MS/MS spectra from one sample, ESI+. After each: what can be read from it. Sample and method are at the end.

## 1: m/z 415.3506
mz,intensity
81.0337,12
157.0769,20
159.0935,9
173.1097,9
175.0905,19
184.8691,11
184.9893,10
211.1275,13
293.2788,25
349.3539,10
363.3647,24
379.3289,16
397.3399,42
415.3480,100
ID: Precursor loses H2O to 397.3399, 2 H2O to 379.3289. Small ions: 81.0337 C5H5O+. No formula scored well. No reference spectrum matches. Elutes at 518 s.

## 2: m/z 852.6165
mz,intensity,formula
85.0661,8,
99.0829,4,
127.1185,4,
184.0511,28,C12H8O2+•
425.3012,6,C21H46O6P+
428.3090,8,
665.5869,10,
667.6035,100,C45H79O3+
668.6071,51,
669.6088,10,
687.4850,22,
688.4826,7,
795.5020,8,
796.5132,4,
ID: Ion formula probably C48H87NO9P+. Elutes at 544 s.

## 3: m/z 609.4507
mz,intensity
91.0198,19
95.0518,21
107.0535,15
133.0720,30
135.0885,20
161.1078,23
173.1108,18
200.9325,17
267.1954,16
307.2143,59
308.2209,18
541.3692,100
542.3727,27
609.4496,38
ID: Small ions: 161.1078 C10H13N2+. No formula scored well. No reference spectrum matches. Elutes at 479 s.

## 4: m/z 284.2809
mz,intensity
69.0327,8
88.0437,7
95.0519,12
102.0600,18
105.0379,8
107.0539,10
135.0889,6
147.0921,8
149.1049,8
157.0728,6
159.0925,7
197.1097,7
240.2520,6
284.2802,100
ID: No formula scored well. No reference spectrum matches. Elutes at 471 s.

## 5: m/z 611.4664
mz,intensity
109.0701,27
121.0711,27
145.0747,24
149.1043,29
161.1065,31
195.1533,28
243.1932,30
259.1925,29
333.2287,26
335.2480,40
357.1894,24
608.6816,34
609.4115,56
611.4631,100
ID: No formula scored well. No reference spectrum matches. Elutes at 544 s.

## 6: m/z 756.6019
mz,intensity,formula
184.0505,7,
259.2260,16,C15H31O3+
276.2542,100,C15H34NO3+
277.2577,20,
294.2653,13,
300.2759,16,
301.2784,5,
396.3386,16,C28H44O+•
558.5223,30,
559.5257,14,
560.5388,8,C37H70NO2+
576.5325,17,
577.5378,7,
738.5932,10,
ID: Ion formula probably C43H82NO9+. This scan alone may not settle the call. Elutes at 593 s.

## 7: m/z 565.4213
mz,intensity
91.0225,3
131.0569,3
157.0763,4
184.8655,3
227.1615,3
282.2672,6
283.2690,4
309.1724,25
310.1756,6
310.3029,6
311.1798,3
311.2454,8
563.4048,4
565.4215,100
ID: Small ions: 157.0763 C10H9N2+. No formula scored well. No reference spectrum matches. Elutes at 589 s.

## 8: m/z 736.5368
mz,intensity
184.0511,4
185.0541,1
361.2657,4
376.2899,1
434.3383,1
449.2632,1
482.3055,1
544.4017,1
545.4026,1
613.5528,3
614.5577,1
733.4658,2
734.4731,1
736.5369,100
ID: Ion formula probably C40H75NNaO9+. Another ion of the same compound would help confirm this. Elutes at 542 s.

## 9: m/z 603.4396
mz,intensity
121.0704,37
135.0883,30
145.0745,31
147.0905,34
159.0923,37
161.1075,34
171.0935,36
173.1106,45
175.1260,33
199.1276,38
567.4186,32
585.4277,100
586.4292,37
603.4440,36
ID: Precursor loses H2O to 585.4277, 2 H2O to 567.4186. Small ions: 161.1075 C10H13N2+, 159.0923 C10H11N2+. Commonly read as 159.0923 (tryptophan immonium), though other structures fit. No formula scored well. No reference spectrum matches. Elutes at 498 s.

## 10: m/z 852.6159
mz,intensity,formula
85.0683,7,
113.1009,9,
184.0511,38,C12H8O2+•
665.5859,9,
666.5941,12,C41H81NO3P+
667.6033,100,C45H79O3+
668.6046,71,
669.6057,18,
687.4840,16,
708.4659,21,
709.4700,13,C39H68NO8P+•
713.4952,10,
850.7238,8,
852.6253,17,
ID: Ion formula probably C48H87NO9P+. Elutes at 588 s.

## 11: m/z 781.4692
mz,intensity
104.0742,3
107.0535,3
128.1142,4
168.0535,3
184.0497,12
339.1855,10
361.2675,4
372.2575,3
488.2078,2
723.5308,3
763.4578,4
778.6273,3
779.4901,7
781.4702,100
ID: Precursor loses H2O to 763.4578. No formula scored well. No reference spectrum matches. Elutes at 501 s.

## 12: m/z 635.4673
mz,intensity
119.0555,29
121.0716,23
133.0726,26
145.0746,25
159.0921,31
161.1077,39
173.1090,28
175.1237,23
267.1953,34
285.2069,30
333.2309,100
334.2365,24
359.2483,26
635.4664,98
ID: Small ions: 161.1077 C10H13N2+, 159.0921 C10H11N2+. Commonly read as 159.0921 (tryptophan immonium), though other structures fit. No formula scored well. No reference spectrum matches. Elutes at 492 s.

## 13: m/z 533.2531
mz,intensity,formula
262.9079,4,
339.1827,28,
340.1825,6,
471.2495,4,
499.2268,4,
500.2198,8,
501.2252,5,
505.2583,7,C32H33N4O2+
515.2422,100,C33H31N4O2+
516.2452,39,
517.2479,10,
518.2377,5,
531.3381,7,
533.2523,87,C33H33N4O3+ (precursor)
ID: Ion formula probably C33H33N4O3+. Elutes at 464 s.

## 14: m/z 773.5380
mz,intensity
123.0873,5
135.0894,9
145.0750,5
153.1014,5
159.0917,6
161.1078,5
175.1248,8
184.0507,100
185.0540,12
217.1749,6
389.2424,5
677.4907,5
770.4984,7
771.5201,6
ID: Small ions: 161.1078 C10H13N2+, 159.0917 C10H11N2+. No formula scored well. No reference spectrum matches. Elutes at 463 s.

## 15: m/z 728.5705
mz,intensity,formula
259.2257,12,
272.2437,17,
273.2473,4,
276.2540,100,C15H34NO3+
277.2570,20,
294.2676,9,
368.3076,14,C26H40O+•
530.4893,24,
531.4953,11,
532.5056,7,
548.5020,16,C35H66NO3+
549.5066,5,
710.5587,8,C41H76NO8+
711.5606,4,
ID: Likely the lipid HexCer 35:2;O3 (C41H77NO9, [M+H]+). This scan alone may not settle the call. Elutes at 555 s.

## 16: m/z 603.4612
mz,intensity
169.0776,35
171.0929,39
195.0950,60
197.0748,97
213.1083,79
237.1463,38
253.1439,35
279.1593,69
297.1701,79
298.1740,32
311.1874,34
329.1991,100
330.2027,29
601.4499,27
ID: No formula scored well. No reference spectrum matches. Elutes at 557 s.

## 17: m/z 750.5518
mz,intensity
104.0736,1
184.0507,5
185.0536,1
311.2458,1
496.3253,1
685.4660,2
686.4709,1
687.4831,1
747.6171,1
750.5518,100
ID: Ion formula probably C41H77NNaO9+. Another ion of the same compound would help confirm this. Elutes at 554 s.

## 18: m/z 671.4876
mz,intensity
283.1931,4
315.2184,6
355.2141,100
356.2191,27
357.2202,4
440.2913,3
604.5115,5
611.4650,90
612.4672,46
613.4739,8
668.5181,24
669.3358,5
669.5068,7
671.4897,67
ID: Ion formula probably C39H68NaO7+. Elutes at 599 s.

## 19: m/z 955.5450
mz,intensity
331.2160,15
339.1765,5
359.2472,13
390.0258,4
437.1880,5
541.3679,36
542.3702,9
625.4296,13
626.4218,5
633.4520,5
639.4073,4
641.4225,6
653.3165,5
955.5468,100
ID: No formula scored well. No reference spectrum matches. Elutes at 482 s.

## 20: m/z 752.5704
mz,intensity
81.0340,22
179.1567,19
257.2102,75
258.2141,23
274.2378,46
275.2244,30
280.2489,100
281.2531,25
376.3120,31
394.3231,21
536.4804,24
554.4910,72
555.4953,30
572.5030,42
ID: Small ions: 81.0340 C5H5O+. No formula scored well. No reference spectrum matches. Elutes at 561 s.

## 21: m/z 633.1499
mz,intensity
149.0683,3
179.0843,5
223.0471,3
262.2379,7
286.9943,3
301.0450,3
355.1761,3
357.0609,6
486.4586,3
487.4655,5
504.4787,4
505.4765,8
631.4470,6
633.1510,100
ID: No formula scored well. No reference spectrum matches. Elutes at 512 s.

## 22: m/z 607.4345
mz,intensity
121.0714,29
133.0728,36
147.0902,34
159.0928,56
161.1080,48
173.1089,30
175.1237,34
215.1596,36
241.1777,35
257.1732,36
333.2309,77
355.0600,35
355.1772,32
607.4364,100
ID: No formula scored well. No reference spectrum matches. Elutes at 512 s.

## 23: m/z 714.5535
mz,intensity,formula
233.2091,4,
245.2099,5,
250.2369,9,
262.2374,100,C14H32NO3+
263.2401,19,
272.2437,6,
280.2484,10,
504.4744,5,
516.4746,21,
517.4769,9,
518.4895,5,
534.4862,15,C34H64NO3+
535.4885,6,
696.5421,5,C40H74NO8+
ID: A weak lead: HexCer 34:2;O3, C40H75NO9, [M+H]+. Elutes at 541 s.

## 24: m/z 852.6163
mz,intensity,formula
85.0653,8,C5H9O+
99.0816,4,
127.1196,4,
141.1372,5,
155.1538,4,
169.1705,5,
184.0506,38,
309.3033,4,
425.2964,5,
428.3086,11,
666.5913,4,
667.6039,100,C45H79O3+
668.6066,58,
669.6115,14,
ID: Ion formula probably C48H87NO9P+. Elutes at 504 s.

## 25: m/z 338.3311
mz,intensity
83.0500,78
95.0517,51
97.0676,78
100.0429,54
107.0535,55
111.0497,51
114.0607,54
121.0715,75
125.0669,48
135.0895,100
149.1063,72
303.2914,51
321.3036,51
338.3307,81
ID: Precursor loses NH3 to 321.3036. No formula scored well. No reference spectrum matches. Elutes at 522 s.

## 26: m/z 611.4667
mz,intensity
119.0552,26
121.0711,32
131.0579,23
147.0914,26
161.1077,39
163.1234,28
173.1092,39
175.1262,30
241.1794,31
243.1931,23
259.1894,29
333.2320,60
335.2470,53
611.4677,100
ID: Small ions: 163.1234 C10H15N2+, 161.1077 C10H13N2+, 147.0914 C9H11N2+. No formula scored well. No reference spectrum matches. Elutes at 501 s.

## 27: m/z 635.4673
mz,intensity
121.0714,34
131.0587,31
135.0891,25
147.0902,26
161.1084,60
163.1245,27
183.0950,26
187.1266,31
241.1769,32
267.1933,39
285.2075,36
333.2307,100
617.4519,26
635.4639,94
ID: No formula scored well. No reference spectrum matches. Elutes at 535 s.

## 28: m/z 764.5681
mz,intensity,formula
146.9565,15,
184.0519,93,C12H8O2+•
185.0539,9,
313.2599,9,
447.2822,7,
482.3072,7,C24H45NNaO7+
581.4883,8,C37H66NaO3+
595.4437,9,
627.5345,7,
705.4874,30,
706.5031,16,
761.5269,12,
762.5478,7,
764.5687,100,C42H79NNaO9+ (precursor)
ID: Likely the lipid HexCer 36:2;O3 (C42H79NO9, [M+Na]+). Another ion of the same compound would help confirm this. Elutes at 582 s.

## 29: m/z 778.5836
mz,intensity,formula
184.0503,4,
313.2645,1,
348.2809,1,
355.0593,1,
451.2760,2,
452.2798,1,
496.3249,1,C25H47NNaO7+
522.2629,1,
707.5228,15,
708.5258,8,
709.5285,2,
775.5450,1,
776.6613,1,
778.5836,100,C43H81NNaO9+ (precursor)
ID: Ion formula probably C43H81NNaO9+. Another ion of the same compound would help confirm this. Elutes at 593 s.

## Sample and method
Species: Sarcophyton glaucum
Instrument: maXis
Study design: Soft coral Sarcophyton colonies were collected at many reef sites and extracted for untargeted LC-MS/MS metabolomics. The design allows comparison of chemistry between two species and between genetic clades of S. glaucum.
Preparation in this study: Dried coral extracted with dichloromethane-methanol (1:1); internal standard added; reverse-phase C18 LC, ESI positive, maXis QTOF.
Extract: dichloromethane-methanol (1:1)
Method: C18 reverse phase, ESI positive, maXis
Latitude and longitude as deposited: 7.18 N, 134.36 E
Material: soft coral tissue, dried
Genotype: clade F
Project: Sarcophyton coral samples from Palau
Tags: coral
MassIVE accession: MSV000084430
